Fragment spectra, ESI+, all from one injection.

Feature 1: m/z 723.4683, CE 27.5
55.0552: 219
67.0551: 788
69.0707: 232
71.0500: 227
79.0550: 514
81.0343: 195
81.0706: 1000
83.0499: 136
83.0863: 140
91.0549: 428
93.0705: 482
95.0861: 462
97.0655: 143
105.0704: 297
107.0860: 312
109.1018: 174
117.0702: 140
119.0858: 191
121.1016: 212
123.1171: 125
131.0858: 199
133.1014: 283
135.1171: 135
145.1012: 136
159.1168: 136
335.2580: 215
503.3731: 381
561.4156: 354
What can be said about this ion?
Ion formula probably C40H67O11+.
Peak formulas, by exact mass: 561.4156 C34H57O6+ | 503.3731 C31H51O5+ | 335.2580 C21H35O3+ | 159.1168 C12H15+ | 145.1012 C11H13+ | 135.1171 C10H15+ | 133.1014 C10H13+ | 131.0858 C10H11+ | 123.1171 C9H15+ | 121.1016 C9H13+ | 119.0858 C9H11+ | 117.0702 C9H9+ | 109.1018 C8H13+ | 107.0860 C8H11+ | 105.0704 C8H9+ | 97.0655 C6H9O+ | 95.0861 C7H11+ | 93.0705 C7H9+ | 91.0549 C7H7+ | 83.0863 C6H11+ | 83.0499 C5H7O+ | 81.0706 C6H9+ | 81.0343 C5H5O+ | 79.0550 C6H7+ | 71.0500 C4H7O+ | 69.0707 C5H9+ | 67.0551 C5H7+ | 55.0552 C4H7+

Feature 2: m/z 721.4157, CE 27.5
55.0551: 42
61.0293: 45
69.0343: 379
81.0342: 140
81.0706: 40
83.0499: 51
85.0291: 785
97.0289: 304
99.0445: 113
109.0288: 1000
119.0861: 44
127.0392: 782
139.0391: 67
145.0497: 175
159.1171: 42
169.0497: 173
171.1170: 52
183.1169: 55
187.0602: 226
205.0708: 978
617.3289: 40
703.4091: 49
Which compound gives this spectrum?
C39H61O12+; most likely C39H60O12 as [M+H]+. No structure assigned.
Peak formulas, by exact mass: 703.4091 C39H59O11+ (loss of H2O) | 205.0708 C8H13O6+ | 187.0602 C8H11O5+ | 183.1169 C14H15+ | 171.1170 C13H15+ | 169.0497 C8H9O4+ | 159.1171 C12H15+ | 145.0497 C6H9O4+ | 139.0391 C7H7O3+ | 127.0392 C6H7O3+ | 119.0861 C9H11+ | 109.0288 C6H5O2+ | 99.0445 C5H7O2+ | 97.0289 C5H5O2+ | 85.0291 C4H5O2+ | 83.0499 C5H7O+ | 81.0706 C6H9+ | 81.0342 C5H5O+ | 69.0343 C4H5O+ | 61.0293 C2H5O2+ | 55.0551 C4H7+

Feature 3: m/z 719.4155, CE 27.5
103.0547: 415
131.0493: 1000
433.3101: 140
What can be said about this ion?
Ranked ion formulas (unconfirmed): C43H59O9+, score 0.81. The first would be C43H58O9 as [M+H]+. Assuming C43H59O9+: fragment formulas: 433.3101 C30H41O2+, 131.0493 C9H7O+, 103.0547 C8H7+.

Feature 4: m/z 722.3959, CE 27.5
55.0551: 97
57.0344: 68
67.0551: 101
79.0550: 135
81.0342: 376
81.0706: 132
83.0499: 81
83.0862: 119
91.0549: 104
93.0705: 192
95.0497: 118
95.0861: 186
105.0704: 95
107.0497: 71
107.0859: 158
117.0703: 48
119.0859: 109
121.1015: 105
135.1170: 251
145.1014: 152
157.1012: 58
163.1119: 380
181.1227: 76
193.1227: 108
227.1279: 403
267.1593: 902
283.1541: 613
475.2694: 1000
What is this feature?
Ion formula probably C34H60NO15+.
Peak formulas, by exact mass: 283.1541 C15H23O5+ | 267.1593 C15H23O4+ | 227.1279 C12H19O4+ | 193.1227 C12H17O2+ | 181.1227 C11H17O2+ | 163.1119 C11H15O+ | 157.1012 C12H13+ | 145.1014 C11H13+ | 135.1170 C10H15+ | 121.1015 C9H13+ | 119.0859 C9H11+ | 117.0703 C9H9+ | 107.0859 C8H11+ | 107.0497 C7H7O+ | 105.0704 C8H9+ | 95.0861 C7H11+ | 95.0497 C6H7O+ | 93.0705 C7H9+ | 91.0549 C7H7+ | 83.0862 C6H11+ | 83.0499 C5H7O+ | 81.0706 C6H9+ | 81.0342 C5H5O+ | 79.0550 C6H7+ | 67.0551 C5H7+ | 57.0344 C3H5O+ | 55.0551 C4H7+

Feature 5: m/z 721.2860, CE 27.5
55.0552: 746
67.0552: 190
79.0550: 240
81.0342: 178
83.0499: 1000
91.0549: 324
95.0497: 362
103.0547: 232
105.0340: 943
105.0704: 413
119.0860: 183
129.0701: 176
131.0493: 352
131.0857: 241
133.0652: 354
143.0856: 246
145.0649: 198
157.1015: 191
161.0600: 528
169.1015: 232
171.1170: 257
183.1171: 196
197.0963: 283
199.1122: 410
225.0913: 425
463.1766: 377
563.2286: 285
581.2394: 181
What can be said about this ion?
By mass alone: 171.1170 C13H15+, 169.1015 C13H13+, 157.1015 C12H13+, 143.0856 C11H11+, 131.0857 C10H11+, 129.0701 C10H9+, 119.0860 C9H11+, 105.0704 C8H9+, 103.0547 C8H7+, 95.0497 C6H7O+, 91.0549 C7H7+, 83.0499 C5H7O+, 81.0342 C5H5O+, 79.0550 C6H7+.

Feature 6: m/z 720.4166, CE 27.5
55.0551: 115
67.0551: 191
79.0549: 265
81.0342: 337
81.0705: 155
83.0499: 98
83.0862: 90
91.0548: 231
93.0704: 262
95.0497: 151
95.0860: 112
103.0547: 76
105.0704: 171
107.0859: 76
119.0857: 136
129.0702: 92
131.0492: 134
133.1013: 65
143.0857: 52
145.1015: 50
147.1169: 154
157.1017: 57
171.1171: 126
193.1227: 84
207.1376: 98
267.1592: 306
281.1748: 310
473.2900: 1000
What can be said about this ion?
Ion formula probably C35H62NO14+.
Peak formulas, by exact mass: 281.1748 C16H25O4+ | 267.1592 C15H23O4+ | 207.1376 C13H19O2+ | 193.1227 C12H17O2+ | 171.1171 C13H15+ | 157.1017 C12H13+ | 147.1169 C11H15+ | 145.1015 C11H13+ | 143.0857 C11H11+ | 133.1013 C10H13+ | 131.0492 C9H7O+ | 129.0702 C10H9+ | 119.0857 C9H11+ | 107.0859 C8H11+ | 105.0704 C8H9+ | 103.0547 C8H7+ | 95.0860 C7H11+ | 95.0497 C6H7O+ | 93.0704 C7H9+ | 91.0548 C7H7+ | 83.0862 C6H11+ | 83.0499 C5H7O+ | 81.0705 C6H9+ | 81.0342 C5H5O+ | 79.0549 C6H7+ | 67.0551 C5H7+ | 55.0551 C4H7+

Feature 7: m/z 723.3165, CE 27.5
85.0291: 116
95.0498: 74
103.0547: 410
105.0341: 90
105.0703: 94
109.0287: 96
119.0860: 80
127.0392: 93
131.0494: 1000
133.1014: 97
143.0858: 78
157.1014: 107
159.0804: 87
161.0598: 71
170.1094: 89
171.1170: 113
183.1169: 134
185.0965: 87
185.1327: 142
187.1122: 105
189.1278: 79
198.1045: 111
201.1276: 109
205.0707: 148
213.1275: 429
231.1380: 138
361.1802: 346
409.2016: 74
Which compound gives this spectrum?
Ranked ion formulas (unconfirmed): C43H47O10+, score 0.69. The first would be C43H46O10 as [M+H]+. Assuming C43H47O10+: main product ions: 409.2016 C25H29O5+, 361.1802 C24H25O3+, 231.1380 C15H19O2+, 213.1275 C15H17O+, 205.0707 C8H13O6+, 201.1276 C14H17O+, 189.1278 C13H17O+, 187.1122 C13H15O+, 185.1327 C14H17+, 185.0965 C13H13O+, 183.1169 C14H15+, 171.1170 C13H15+, 161.0598 C10H9O2+, 159.0804 C11H11O+, 157.1014 C12H13+, 143.0858 C11H11+, 133.1014 C10H13+, 131.0494 C9H7O+, 127.0392 C6H7O3+, 119.0860 C9H11+, 109.0287 C6H5O2+, 105.0703 C8H9+, 105.0341 C7H5O+, 103.0547 C8H7+, 95.0498 C6H7O+, 85.0291 C4H5O2+.

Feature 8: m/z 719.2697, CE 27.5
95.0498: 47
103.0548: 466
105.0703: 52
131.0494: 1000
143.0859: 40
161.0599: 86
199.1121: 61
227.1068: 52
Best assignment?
Ion formula probably C39H43O13+.
Peak formulas, by exact mass: 227.1068 C15H15O2+ | 199.1121 C14H15O+ | 161.0599 C10H9O2+ | 143.0859 C11H11+ | 131.0494 C9H7O+ | 105.0703 C8H9+ | 103.0548 C8H7+ | 95.0498 C6H7O+

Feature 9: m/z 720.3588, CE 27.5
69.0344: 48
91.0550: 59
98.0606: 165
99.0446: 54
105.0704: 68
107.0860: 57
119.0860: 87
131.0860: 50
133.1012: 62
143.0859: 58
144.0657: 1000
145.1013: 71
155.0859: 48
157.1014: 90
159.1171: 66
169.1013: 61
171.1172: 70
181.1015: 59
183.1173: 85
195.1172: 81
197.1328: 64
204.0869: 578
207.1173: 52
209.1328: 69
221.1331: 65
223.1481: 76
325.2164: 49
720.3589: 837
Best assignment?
Ranked ion formulas (unconfirmed): C37H54NO13+, score 0.62. Assuming C37H54NO13+: assigned ions: 325.2164 C22H29O2+, 223.1481 C17H19+, 221.1331 C17H17+, 209.1328 C16H17+, 207.1173 C16H15+, 204.0869 C8H14NO5+, 197.1328 C15H17+, 195.1172 C15H15+, 183.1173 C14H15+, 181.1015 C14H13+, 171.1172 C13H15+, 169.1013 C13H13+, 159.1171 C12H15+, 157.1014 C12H13+, 155.0859 C12H11+, 145.1013 C11H13+, 143.0859 C11H11+, 133.1012 C10H13+, 131.0860 C10H11+, 119.0860 C9H11+, 107.0860 C8H11+, 105.0704 C8H9+, 99.0446 C5H7O2+, 91.0550 C7H7+, 69.0344 C4H5O+.

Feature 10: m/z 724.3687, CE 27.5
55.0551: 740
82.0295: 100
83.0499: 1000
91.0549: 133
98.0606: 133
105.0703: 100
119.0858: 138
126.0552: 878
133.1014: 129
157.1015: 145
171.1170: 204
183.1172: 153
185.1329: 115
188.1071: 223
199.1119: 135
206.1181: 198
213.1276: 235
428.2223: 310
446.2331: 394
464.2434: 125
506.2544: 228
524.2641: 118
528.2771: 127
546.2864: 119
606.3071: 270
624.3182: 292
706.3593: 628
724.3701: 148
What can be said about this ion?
Ion formula probably C40H54NO11+.
Peak formulas, by exact mass: 724.3701 C40H54NO11+ (precursor) | 706.3593 C40H52NO10+ (loss of H2O) | 624.3182 C35H46NO9+ | 606.3071 C35H44NO8+ | 546.2864 C33H40NO6+ | 528.2771 C33H38NO5+ | 524.2641 C30H38NO7+ | 506.2544 C30H36NO6+ | 464.2434 C28H34NO5+ | 446.2331 C28H32NO4+ | 428.2223 C28H30NO3+ | 213.1276 C15H17O+ | 206.1181 C12H16NO2+ | 199.1119 C14H15O+ | 188.1071 C12H14NO+ | 185.1329 C14H17+ | 183.1172 C14H15+ | 171.1170 C13H15+ | 157.1015 C12H13+ | 133.1014 C10H13+ | 126.0552 C6H8NO2+ | 119.0858 C9H11+ | 105.0703 C8H9+ | 98.0606 C5H8NO+ | 91.0549 C7H7+ | 83.0499 C5H7O+ | 82.0295 C4H4NO+ | 55.0551 C4H7+

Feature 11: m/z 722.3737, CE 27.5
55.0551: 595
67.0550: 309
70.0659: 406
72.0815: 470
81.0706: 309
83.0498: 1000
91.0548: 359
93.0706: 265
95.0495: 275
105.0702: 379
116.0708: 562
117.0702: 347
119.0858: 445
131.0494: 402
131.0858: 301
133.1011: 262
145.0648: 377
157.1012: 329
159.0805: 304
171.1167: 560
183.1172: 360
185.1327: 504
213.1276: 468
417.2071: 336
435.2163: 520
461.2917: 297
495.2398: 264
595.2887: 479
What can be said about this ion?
By mass alone: 159.0805 C11H11O+, 157.1012 C12H13+, 145.0648 C10H9O+, 133.1011 C10H13+, 131.0858 C10H11+, 119.0858 C9H11+, 117.0702 C9H9+, 116.0708 C5H10NO2+, 105.0702 C8H9+, 95.0495 C6H7O+, 93.0706 C7H9+, 91.0548 C7H7+, 83.0498 C5H7O+, 81.0706 C6H9+, 72.0815 C4H10N+.

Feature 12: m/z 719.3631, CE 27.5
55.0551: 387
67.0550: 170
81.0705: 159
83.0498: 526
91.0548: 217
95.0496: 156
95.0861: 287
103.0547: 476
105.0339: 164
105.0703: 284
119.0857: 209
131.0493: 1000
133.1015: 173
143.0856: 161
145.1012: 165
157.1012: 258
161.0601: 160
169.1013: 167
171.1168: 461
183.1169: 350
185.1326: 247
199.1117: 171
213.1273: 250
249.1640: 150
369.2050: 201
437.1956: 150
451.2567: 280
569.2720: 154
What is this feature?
By mass alone: 171.1168 C13H15+, 169.1013 C13H13+, 157.1012 C12H13+, 145.1012 C11H13+, 143.0856 C11H11+, 133.1015 C10H13+, 119.0857 C9H11+, 105.0703 C8H9+, 103.0547 C8H7+, 95.0861 C7H11+, 95.0496 C6H7O+, 91.0548 C7H7+, 83.0498 C5H7O+, 81.0705 C6H9+.

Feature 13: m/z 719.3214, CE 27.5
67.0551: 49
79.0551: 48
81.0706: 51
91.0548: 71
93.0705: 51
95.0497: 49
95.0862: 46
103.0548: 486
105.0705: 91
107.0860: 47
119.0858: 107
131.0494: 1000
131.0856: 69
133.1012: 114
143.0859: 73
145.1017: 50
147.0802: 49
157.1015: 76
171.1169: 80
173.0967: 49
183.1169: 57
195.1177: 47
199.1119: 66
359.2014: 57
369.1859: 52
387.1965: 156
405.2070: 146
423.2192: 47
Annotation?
Ranked ion formulas (unconfirmed): C44H47O9+, score 0.56. The first would be C44H46O9 as [M+H]+. Assuming C44H47O9+: main product ions: 423.2192 C26H31O5+, 405.2070 C26H29O4+, 387.1965 C26H27O3+, 369.1859 C26H25O2+, 359.2014 C25H27O2+, 199.1119 C14H15O+, 195.1177 C15H15+, 183.1169 C14H15+, 173.0967 C12H13O+, 171.1169 C13H15+, 157.1015 C12H13+, 147.0802 C10H11O+, 145.1017 C11H13+, 143.0859 C11H11+, 133.1012 C10H13+, 131.0856 C10H11+, 131.0494 C9H7O+, 119.0858 C9H11+, 107.0860 C8H11+, 105.0705 C8H9+, 103.0548 C8H7+, 95.0862 C7H11+, 95.0497 C6H7O+, 93.0705 C7H9+, 91.0548 C7H7+, 81.0706 C6H9+, 79.0551 C6H7+, 67.0551 C5H7+.

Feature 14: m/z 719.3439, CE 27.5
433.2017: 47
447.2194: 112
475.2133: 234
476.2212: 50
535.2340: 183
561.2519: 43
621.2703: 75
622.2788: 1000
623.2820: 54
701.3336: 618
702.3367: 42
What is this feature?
Losses from the precursor: H2O to 701.3336.

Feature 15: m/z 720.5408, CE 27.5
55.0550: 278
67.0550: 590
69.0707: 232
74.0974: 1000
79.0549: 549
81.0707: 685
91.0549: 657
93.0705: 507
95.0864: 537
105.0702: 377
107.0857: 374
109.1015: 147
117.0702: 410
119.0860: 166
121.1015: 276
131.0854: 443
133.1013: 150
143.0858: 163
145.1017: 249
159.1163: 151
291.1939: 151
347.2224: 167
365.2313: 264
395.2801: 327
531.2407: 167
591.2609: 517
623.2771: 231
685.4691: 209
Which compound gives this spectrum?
Ion formula probably C42H74NO8+.
Peak formulas, by exact mass: 395.2801 C23H39O5+ | 347.2224 C21H31O4+ | 159.1163 C12H15+ | 145.1017 C11H13+ | 143.0858 C11H11+ | 133.1013 C10H13+ | 131.0854 C10H11+ | 121.1015 C9H13+ | 119.0860 C9H11+ | 117.0702 C9H9+ | 109.1015 C8H13+ | 107.0857 C8H11+ | 105.0702 C8H9+ | 95.0864 C7H11+ | 93.0705 C7H9+ | 91.0549 C7H7+ | 81.0707 C6H9+ | 79.0549 C6H7+ | 69.0707 C5H9+ | 67.0550 C5H7+ | 55.0550 C4H7+

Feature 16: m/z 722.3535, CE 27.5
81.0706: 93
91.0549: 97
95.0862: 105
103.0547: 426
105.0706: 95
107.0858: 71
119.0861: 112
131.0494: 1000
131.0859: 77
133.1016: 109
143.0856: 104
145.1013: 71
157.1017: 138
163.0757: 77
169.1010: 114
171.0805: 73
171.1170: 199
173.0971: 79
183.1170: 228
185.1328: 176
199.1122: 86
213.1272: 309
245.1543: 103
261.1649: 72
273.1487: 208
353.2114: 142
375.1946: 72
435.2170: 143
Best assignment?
Ion formula probably C40H52NO11+.
Peak formulas, by exact mass: 435.2170 C27H31O5+ | 353.2114 C23H29O3+ | 273.1487 C17H21O3+ | 261.1649 C20H21+ | 245.1543 C16H21O2+ | 213.1272 C15H17O+ | 199.1122 C14H15O+ | 185.1328 C14H17+ | 183.1170 C14H15+ | 173.0971 C12H13O+ | 171.1170 C13H15+ | 171.0805 C12H11O+ | 169.1010 C13H13+ | 163.0757 C10H11O2+ | 157.1017 C12H13+ | 145.1013 C11H13+ | 143.0856 C11H11+ | 133.1016 C10H13+ | 131.0859 C10H11+ | 131.0494 C9H7O+ | 119.0861 C9H11+ | 107.0858 C8H11+ | 105.0706 C8H9+ | 103.0547 C8H7+ | 95.0862 C7H11+ | 91.0549 C7H7+ | 81.0706 C6H9+

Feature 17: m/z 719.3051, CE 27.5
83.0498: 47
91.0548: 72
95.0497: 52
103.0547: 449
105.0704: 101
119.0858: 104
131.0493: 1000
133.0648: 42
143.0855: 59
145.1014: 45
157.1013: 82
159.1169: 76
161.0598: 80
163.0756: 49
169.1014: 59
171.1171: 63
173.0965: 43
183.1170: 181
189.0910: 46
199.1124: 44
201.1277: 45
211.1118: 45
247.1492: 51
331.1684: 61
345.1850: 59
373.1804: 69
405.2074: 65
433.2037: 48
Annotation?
By mass alone: 171.1171 C13H15+, 169.1014 C13H13+, 159.1169 C12H15+, 157.1013 C12H13+, 143.0855 C11H11+, 119.0858 C9H11+, 105.0704 C8H9+, 103.0547 C8H7+, 95.0497 C6H7O+, 91.0548 C7H7+. Ranked ion formulas (unconfirmed): C40H47O12+, score 0.30.

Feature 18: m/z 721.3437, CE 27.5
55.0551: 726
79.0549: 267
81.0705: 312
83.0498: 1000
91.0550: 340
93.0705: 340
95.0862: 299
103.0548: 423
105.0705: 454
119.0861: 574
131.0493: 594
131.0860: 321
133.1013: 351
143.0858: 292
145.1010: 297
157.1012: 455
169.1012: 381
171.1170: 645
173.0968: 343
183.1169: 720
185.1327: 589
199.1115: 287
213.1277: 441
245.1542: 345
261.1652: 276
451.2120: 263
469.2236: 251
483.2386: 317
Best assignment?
C37H53O14+; most likely C37H52O14 as [M+H]+. No structure assigned.
Peak formulas, by exact mass: 483.2386 C28H35O7+ | 469.2236 C27H33O7+ | 451.2120 C27H31O6+ | 261.1652 C20H21+ | 245.1542 C16H21O2+ | 213.1277 C15H17O+ | 199.1115 C14H15O+ | 185.1327 C14H17+ | 183.1169 C14H15+ | 173.0968 C12H13O+ | 171.1170 C13H15+ | 169.1012 C13H13+ | 157.1012 C12H13+ | 145.1010 C11H13+ | 143.0858 C11H11+ | 133.1013 C10H13+ | 131.0860 C10H11+ | 131.0493 C9H7O+ | 119.0861 C9H11+ | 105.0705 C8H9+ | 103.0548 C8H7+ | 95.0862 C7H11+ | 93.0705 C7H9+ | 91.0550 C7H7+ | 83.0498 C5H7O+ | 81.0705 C6H9+ | 79.0549 C6H7+ | 55.0551 C4H7+

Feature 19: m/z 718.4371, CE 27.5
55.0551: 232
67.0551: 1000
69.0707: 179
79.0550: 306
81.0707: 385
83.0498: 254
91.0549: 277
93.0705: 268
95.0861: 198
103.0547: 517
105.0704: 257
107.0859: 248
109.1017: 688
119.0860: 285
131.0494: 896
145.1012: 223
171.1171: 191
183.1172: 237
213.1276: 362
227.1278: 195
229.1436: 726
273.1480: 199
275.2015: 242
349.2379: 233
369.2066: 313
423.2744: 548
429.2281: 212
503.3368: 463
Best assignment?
C36H64NO13+; most likely C36H60O13 as [M+NH4]+. No structure assigned.
Peak formulas, by exact mass: 423.2744 C24H39O6+ | 369.2066 C23H29O4+ | 349.2379 C21H33O4+ | 275.2015 C18H27O2+ | 229.1436 C12H21O4+ | 227.1278 C12H19O4+ | 213.1276 C15H17O+ | 183.1172 C14H15+ | 171.1171 C13H15+ | 145.1012 C11H13+ | 131.0494 C9H7O+ | 119.0860 C9H11+ | 109.1017 C8H13+ | 107.0859 C8H11+ | 105.0704 C8H9+ | 103.0547 C8H7+ | 95.0861 C7H11+ | 93.0705 C7H9+ | 91.0549 C7H7+ | 83.0498 C5H7O+ | 81.0707 C6H9+ | 79.0550 C6H7+ | 69.0707 C5H9+ | 67.0551 C5H7+ | 55.0551 C4H7+

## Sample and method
Source given for the study: Melia azedarach
Mass spectrometer: Q Exactive
Dataset: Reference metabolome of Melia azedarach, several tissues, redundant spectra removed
